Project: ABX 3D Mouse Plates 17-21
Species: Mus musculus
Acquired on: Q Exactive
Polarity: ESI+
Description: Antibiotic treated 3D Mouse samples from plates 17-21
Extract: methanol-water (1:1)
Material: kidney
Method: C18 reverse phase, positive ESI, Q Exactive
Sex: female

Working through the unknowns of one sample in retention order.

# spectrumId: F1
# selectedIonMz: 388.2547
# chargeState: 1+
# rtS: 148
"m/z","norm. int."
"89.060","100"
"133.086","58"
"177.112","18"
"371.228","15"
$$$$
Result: Precursor loses NH3 to 371.228. Fragment formulas: 371.228 C16H35O9+, 177.112 C8H17O4+, 133.086 C6H13O3+, 89.060 C4H9O2+. Likely Octaethylene glycol, OCCOCCOCCOCCOCCOCCOCCOCCO (C16H34O9, [M+NH4]+). (p = 0.90).
Structure candidates for C16H34O9 [M+NH4]+, most likely first: Octaethylene glycol, OCCOCCOCCOCCOCCOCCOCCOCCO 0.90; none of these 0.10

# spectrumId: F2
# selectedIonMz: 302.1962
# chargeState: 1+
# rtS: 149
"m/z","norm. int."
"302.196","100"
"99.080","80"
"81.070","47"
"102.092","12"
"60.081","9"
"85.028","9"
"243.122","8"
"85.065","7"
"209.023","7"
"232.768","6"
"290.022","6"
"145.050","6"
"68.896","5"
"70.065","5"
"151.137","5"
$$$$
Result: Precursor loses C3H9N to 243.122. Ion C15H28NO5+, likely [M+H]+ of C15H27NO5; structure open. (p = 0.71)

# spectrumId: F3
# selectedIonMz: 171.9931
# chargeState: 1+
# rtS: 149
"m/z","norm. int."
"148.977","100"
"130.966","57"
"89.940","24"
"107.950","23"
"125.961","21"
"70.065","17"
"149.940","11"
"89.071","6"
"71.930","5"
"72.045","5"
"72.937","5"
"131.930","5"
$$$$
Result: Reads as inorganic or metal-containing ion. (p = 0.80)

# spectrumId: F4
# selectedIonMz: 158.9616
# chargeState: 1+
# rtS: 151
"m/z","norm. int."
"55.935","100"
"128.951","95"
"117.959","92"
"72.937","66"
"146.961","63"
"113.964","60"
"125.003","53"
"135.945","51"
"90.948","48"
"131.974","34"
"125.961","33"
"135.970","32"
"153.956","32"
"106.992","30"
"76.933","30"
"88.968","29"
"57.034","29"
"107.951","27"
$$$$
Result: Reads as inorganic or metal-containing ion. (p = 0.80)

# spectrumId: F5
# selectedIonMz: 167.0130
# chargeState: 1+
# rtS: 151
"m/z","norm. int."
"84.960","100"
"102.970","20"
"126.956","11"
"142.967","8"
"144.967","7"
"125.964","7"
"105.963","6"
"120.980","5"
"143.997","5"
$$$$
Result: Reads as inorganic or metal-containing ion. (p = 0.80)

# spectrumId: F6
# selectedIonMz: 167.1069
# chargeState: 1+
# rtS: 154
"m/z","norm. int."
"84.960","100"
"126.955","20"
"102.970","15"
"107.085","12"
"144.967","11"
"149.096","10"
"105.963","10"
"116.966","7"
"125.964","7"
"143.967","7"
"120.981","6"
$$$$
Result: Precursor loses H2O to 149.096, C2H4O2 to 107.085. Ion formula probably C10H15O2+. Another ion of the same compound would help confirm this. Much of the strong signal is not assigned to this ion.

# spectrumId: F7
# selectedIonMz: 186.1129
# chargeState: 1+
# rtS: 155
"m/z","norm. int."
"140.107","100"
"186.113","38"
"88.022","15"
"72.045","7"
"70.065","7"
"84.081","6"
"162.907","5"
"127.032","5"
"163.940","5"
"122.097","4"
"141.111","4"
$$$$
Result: Precursor loses CH2O2 to 140.107. Fragments: 140.107 C8H14NO+, 72.045 C3H6NO+, 70.065 C4H8N+. Ion C9H16NO3+, likely [M+H]+ of C9H15NO3; structure open. (p = 0.87)

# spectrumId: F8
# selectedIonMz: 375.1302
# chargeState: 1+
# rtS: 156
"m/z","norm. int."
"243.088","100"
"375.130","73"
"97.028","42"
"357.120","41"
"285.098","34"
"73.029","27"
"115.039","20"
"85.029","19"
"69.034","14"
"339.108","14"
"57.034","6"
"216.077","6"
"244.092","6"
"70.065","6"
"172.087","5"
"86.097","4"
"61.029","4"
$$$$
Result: Precursor loses H2O to 357.120, C5H8O4 to 243.088. Main product ions: 357.120 C17H17N4O5+, 285.098 C14H13N4O3+, 243.088 C12H11N4O2+, 97.028 C5H5O2+. Ion C17H19N4O6+, likely [M+H]+ of C17H18N4O6; structure open. (p = 0.99).
Structure candidates for C17H18N4O6 [M+H]+, most likely first: Vitamin B2 aldehyde, Cc1cc2nc3c(=O)[nH]c(=O)nc-3n(CC(O)C(O)C(O)C=O)c2cc1C 0.30; Cc1cc2nc3c(=O)[nH]c(=O)nc-3n(CC3OC(O)C(O)C3O)c2cc1C 0.14; none of these 0.56

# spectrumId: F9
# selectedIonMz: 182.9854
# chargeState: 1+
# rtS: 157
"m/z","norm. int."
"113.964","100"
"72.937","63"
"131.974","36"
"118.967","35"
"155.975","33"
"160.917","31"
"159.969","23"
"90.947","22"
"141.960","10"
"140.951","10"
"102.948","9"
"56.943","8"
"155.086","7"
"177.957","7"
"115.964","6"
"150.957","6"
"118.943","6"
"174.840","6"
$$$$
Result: Reads as inorganic or metal-containing ion. (p = 0.80)

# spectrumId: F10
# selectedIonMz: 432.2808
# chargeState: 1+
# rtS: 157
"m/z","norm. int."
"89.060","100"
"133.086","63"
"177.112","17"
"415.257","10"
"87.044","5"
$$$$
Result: Fragments: 177.112 C8H17O4+, 133.086 C6H13O3+, 89.060 C4H9O2+. Likely Nonaethylene glycol, OCCOCCOCCOCCOCCOCCOCCOCCOCCO (C18H38O10, [M+NH4]+). Likely class: Organooxygen compounds. (p = 0.88).
Structure candidates for C18H38O10 [M+NH4]+, most likely first: Nonaethylene glycol, OCCOCCOCCOCCOCCOCCOCCOCCOCCO 0.88; none of these 0.12

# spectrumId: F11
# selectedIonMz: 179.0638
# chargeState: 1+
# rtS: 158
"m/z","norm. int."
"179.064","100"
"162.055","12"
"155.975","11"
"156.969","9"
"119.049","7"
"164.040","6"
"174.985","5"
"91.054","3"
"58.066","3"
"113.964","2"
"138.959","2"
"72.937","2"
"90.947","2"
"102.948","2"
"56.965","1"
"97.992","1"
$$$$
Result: Reads as inorganic or metal-containing ion. This scan alone may not settle the call. (p = 0.78)

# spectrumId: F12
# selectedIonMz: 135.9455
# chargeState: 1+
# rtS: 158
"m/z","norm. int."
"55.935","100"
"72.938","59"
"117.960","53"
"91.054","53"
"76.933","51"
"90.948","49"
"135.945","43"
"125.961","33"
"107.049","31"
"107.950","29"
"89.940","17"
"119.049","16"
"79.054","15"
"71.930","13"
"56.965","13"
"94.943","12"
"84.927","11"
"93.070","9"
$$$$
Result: Reads as inorganic or metal-containing ion. (p = 0.80)

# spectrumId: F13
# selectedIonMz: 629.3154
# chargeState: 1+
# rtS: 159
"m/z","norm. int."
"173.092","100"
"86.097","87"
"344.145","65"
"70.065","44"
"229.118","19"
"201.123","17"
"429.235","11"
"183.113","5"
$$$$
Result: Peaks explained: 344.145 C14H22N3O7+, 173.092 C7H13N2O3+, 86.097 C5H12N+. Ion C27H45N6O11+, likely [M+H]+ of C27H44N6O11; structure open. (p = 0.75)

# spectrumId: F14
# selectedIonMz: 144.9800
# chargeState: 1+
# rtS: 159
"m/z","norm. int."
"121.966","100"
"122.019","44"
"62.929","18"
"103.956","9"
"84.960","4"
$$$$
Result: Reads as inorganic or metal-containing ion. (p = 0.80)

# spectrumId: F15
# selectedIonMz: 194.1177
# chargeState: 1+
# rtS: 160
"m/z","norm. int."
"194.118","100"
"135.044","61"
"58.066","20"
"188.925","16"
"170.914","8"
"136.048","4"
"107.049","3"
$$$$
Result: Precursor loses C3H9N to 135.044. Assigned ions: 135.044 C8H7O2+, 107.049 C7H7O+, 58.066 C3H8N+. Ion C11H16NO2+, likely [M]+ of C11H16NO2; structure open. (p = 0.83).
Structure candidates for C11H16NO2 [M]+, most likely first: (4-carboxyphenyl)methyl-trimethylazanium, C[N+](C)(C)Cc1ccc(C(=O)O)cc1 0.51; (3-carboxyphenyl)methyl-trimethylazanium, C[N+](C)(C)Cc1cccc(C(=O)O)c1 0.03; none of these 0.46

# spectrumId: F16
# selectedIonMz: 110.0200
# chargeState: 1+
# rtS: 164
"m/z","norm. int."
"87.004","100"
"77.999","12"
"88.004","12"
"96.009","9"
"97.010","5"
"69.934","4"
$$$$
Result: Probably not a sample metabolite as such: magnesium adduct ion, MgC2H4N3O+. This scan alone may not settle the call. (p = 0.89)

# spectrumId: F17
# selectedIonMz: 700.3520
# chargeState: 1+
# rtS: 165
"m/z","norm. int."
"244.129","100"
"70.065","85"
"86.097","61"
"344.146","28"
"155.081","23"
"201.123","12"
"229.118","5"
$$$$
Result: Fragment formulas: 244.129 C10H18N3O4+, 155.081 C7H11N2O2+, 86.097 C5H12N+, 70.065 C4H8N+. Ion formula probably C30H50N7O12+. (p = 0.90)

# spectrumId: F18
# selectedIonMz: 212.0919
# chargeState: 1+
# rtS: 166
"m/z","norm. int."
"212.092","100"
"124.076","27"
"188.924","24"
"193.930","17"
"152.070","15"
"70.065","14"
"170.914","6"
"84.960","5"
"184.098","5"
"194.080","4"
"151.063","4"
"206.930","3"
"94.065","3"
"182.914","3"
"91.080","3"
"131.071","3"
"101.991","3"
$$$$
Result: Precursor loses CO to 184.098, C2H4O2 to 152.070. Composition C10H14NO4+; not identified further. This scan alone may not settle the call.

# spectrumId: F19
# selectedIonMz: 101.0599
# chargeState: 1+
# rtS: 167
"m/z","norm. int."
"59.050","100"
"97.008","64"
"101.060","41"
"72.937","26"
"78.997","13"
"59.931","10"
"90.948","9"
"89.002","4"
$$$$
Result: Precursor loses C2H2O to 59.050. Ion C5H9O2+, likely [M+H]+ of C5H8O2; structure open.

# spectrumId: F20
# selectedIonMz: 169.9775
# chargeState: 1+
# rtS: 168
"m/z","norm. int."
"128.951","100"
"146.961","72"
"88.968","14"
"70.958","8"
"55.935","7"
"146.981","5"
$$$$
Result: Reads as inorganic or metal-containing ion. (p = 0.80)

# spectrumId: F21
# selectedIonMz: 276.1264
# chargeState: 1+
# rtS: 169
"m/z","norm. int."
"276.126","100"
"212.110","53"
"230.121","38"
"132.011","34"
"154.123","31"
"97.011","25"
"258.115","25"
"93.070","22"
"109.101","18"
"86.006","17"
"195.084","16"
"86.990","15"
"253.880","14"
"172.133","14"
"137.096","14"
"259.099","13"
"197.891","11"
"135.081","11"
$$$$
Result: Precursor loses NH3 to 259.099, H2O to 258.115, CH2O2 to 230.121, CH2O2 + H2O to 212.110. Fragment formulas: 230.121 C11H20NO2S+, 212.110 C11H18NOS+, 154.123 C9H16NO+, 132.011 C4H6NO2S+. Tentatively 2-(7-carboxyheptyl)-1,3-thiazolidine-4-carboxylic acid, O=C(O)CCCCCCCC1NC(C(=O)O)CS1 (C12H21NO4S, [M+H]+). Likely class: Carboxylic acids and derivatives. (p = 0.68).
Structure candidates for C12H21NO4S [M+H]+, most likely first: 2-(7-carboxyheptyl)-1,3-thiazolidine-4-carboxylic acid, O=C(O)CCCCCCCC1NC(C(=O)O)CS1 0.68; none of these 0.32

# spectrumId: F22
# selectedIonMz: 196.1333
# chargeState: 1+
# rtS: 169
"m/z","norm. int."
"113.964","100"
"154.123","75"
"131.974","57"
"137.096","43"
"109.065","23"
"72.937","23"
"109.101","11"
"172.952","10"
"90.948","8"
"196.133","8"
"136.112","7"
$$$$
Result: Precursor loses C2H2O to 154.123. Fragments: 154.123 C9H16NO+, 137.096 C9H13O+, 109.101 C8H13+, 109.065 C7H9O+. Ion formula probably C11H18NO2+. Much of the strong signal is not assigned to this ion.

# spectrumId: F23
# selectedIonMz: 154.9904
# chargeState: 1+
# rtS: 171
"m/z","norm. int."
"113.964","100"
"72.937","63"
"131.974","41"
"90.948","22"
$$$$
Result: Reads as inorganic or metal-containing ion. (p = 0.80)

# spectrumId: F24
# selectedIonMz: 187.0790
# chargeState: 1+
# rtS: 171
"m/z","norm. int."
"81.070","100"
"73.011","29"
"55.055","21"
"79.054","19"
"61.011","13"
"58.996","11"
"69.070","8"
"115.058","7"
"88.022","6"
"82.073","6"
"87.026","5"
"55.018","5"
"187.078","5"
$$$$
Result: Fragments: 81.070 C6H9+, 79.054 C6H7+, 73.011 C3H5S+, 55.055 C4H7+. Ion formula probably C9H15O2S+. (p = 0.69)

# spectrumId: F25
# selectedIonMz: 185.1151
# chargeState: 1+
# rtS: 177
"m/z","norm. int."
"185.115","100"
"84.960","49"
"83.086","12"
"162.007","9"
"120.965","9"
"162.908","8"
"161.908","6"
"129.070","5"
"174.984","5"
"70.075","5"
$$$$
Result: Reads as inorganic or metal-containing ion. This scan alone may not settle the call. (p = 0.78)
